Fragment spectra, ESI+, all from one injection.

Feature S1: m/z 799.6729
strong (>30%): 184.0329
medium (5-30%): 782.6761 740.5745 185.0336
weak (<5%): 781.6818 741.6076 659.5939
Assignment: Ion C46H92N2O6P+, likely [M+H]+ of C46H91N2O6P; structure open. A better scan would help confirm this. (p = 0.78). tR 22.9 min.

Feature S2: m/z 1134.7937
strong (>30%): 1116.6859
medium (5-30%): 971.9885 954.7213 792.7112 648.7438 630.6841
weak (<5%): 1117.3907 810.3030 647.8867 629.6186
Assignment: Best ion formula, uncertain: C60H112NO18+. A better scan would help confirm this. Much of the strong signal is not assigned to this ion. tR 22.9 min.

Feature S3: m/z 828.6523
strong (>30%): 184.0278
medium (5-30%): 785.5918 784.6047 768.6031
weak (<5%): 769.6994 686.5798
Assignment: Best ion formula, uncertain: C47H91NO8P+. A better scan would help confirm this. tR 22.9 min.

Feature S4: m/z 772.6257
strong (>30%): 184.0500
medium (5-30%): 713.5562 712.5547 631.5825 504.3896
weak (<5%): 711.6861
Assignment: Best ion formula, uncertain: C44H87NO7P+. Class: Glycerophospholipids. A better scan would help confirm this. (p = 0.80). tR 23.0 min.
Peak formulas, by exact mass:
- m/z 631.5825 C38H80O4P+ (C6H7NO3 lost)

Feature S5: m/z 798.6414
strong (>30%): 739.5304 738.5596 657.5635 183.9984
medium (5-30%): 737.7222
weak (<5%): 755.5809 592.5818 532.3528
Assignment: Tentatively the lipid PC 38:1 (C46H90NO8P, [M+H-H2O]+). (p = 0.59). tR 23.0 min.
Peak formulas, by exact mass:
- m/z 657.5635 C39H78O5P+ (C7H11NO2 lost)
- m/z 738.5596 C43H79O7P+•

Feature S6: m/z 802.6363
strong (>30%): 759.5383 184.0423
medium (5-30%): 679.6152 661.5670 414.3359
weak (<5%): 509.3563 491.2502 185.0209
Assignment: Best ion formula, uncertain: C45H89NO8P+. A better scan would help confirm this. Much of the strong signal is not assigned to this ion. tR 23.0 min.

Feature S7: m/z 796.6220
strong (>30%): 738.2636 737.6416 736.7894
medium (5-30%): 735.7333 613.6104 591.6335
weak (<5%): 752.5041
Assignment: Best ion formula, uncertain: C44H88NNaO7P+. A better scan would help confirm this. Much of the strong signal is not assigned to this ion. tR 23.0 min.

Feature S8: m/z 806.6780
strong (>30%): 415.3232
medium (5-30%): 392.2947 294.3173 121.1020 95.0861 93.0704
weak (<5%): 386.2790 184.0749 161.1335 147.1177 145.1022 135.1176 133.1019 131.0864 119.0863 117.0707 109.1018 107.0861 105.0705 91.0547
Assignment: Low-mass fragments fit 121.1020 C9H13+, 95.0861 C7H11+, 93.0704 C7H9+. tR 23.0 min.

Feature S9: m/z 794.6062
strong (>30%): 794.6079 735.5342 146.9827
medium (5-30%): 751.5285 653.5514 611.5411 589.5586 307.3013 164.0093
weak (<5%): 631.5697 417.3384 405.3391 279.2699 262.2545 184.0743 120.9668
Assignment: Tentatively the lipid PC O-36:2 (C44H86NO7P, [M+Na]+). (p = 0.63). tR 23.0 min.
Peak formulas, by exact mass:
- m/z 146.9827 C2H5NaO4P+
- m/z 164.0093 C2H8NNaO4P+
- m/z 307.3013 C21H39O+
- m/z 417.3384 C27H45O3+
- m/z 589.5586 C39H73O3+
- m/z 611.5411 C39H72NaO3+ (C5H14NO4P lost)
- m/z 631.5697 C41H75O4+ (C3H11NNaO3P lost)
- m/z 735.5342 C41H77NaO7P+ (C3H9N lost)
- m/z 794.6079 precursor

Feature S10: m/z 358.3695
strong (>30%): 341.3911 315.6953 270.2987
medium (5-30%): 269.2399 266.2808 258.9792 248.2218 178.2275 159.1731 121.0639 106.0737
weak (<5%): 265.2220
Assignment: Best ion formula, uncertain: C22H48NO2+. A better scan would help confirm this. Much of the strong signal is not assigned to this ion. tR 23.1 min.

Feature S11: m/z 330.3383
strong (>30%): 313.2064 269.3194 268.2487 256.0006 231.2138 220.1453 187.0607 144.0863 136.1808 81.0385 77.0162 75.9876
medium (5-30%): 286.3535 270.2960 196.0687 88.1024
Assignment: Best ion formula, uncertain: C20H44NO2+. Much of the strong signal is not assigned to this ion. tR 23.2 min.

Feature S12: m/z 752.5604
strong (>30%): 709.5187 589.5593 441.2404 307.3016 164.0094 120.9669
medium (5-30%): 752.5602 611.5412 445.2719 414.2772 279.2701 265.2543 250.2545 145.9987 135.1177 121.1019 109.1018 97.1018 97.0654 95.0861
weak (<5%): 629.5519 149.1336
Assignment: Ion C41H80NNaO7P+, likely [M+Na]+ of C41H80NO7P; structure open. Class: Glycerophospholipids. A better scan would help confirm this. (p = 0.81). tR 23.2 min.
Peak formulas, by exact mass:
- m/z 95.0861 C7H11+
- m/z 97.0654 C6H9O+
- m/z 97.1018 C7H13+
- m/z 109.1018 C8H13+
- m/z 121.1019 C9H13+
- m/z 135.1177 C10H15+
- m/z 145.9987 C2H6NNaO3P+
- m/z 149.1336 C11H17+
- m/z 164.0094 C2H8NNaO4P+
- m/z 250.2545 C17H32N+
- m/z 265.2543 C18H33O+
- m/z 279.2701 C19H35O+
- m/z 307.3016 C21H39O+
- m/z 414.2772 C20H42NNaO4P+
- m/z 441.2404 C21H39NaO6P+
- m/z 445.2719 C21H43NaO6P+
- m/z 589.5593 C39H73O3+ (C2H7NNaO4P lost)
- m/z 611.5412 C39H72NaO3+ (C2H8NO4P lost)
- m/z 629.5519 C39H74NaO4+ (C2H6NO3P lost)
- m/z 709.5187 C39H75NaO7P+ (C2H5N lost)
- m/z 752.5602 precursor

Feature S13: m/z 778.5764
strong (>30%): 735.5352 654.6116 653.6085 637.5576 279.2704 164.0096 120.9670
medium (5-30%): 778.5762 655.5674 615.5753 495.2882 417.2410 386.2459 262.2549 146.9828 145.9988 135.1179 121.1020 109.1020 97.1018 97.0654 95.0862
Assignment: Ion C43H82NNaO7P+, likely [M+Na]+ of C43H82NO7P; structure open. Class: Glycerophospholipids. (p = 0.78). tR 23.4 min.
Peak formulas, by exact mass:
- m/z 95.0862 C7H11+
- m/z 97.0654 C6H9O+
- m/z 97.1018 C7H13+
- m/z 109.1020 C8H13+
- m/z 121.1020 C9H13+
- m/z 135.1179 C10H15+
- m/z 145.9988 C2H6NNaO3P+
- m/z 146.9828 C2H5NaO4P+
- m/z 164.0096 C2H8NNaO4P+
- m/z 262.2549 C18H32N+
- m/z 279.2704 C19H35O+
- m/z 386.2459 C18H38NNaO4P+
- m/z 417.2410 C19H39NaO6P+
- m/z 495.2882 C25H45NaO6P+
- m/z 615.5753 C41H75O3+ (C2H7NNaO4P lost)
- m/z 655.5674 C41H76NaO4+ (C2H6NO3P lost)
- m/z 735.5352 C41H77NaO7P+ (C2H5N lost)
- m/z 778.5762 precursor

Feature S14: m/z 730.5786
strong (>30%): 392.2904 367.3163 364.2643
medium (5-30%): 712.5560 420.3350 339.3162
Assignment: The ion is C41H81NO7P+. tR 23.4 min.

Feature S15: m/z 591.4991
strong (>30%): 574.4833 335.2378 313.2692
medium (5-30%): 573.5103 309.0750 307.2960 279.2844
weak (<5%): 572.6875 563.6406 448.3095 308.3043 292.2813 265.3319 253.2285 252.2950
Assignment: The ion is C35H68NaO5+. This ion alone may not settle the call. tR 23.4 min.

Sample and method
Sample origin: Homo sapiens
Instrument: LTQ Orbitrap Velos
Material: cells
Time: 48 h
Treatment: viral protein NSP5 plasmid
Strain: HEK293T
Project: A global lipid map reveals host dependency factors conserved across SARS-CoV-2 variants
